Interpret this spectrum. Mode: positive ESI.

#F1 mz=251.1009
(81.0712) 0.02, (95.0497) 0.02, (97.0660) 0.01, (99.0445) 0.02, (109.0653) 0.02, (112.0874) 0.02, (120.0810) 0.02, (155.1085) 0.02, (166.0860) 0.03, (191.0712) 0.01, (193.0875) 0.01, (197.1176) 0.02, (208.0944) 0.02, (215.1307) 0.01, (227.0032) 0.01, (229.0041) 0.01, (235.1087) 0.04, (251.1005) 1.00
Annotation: Best ion formula, uncertain: C10H16N2NaO4+. This ion alone may not settle the call. Retention 51 s.

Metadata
Listed for the study as a whole: Homo sapiens, environmental samples
Mass spectrometer: Orbitrap (Q-Exactive)
Preparation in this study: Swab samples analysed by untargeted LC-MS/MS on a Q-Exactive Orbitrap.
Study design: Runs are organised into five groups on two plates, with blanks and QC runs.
This injection: material: swab
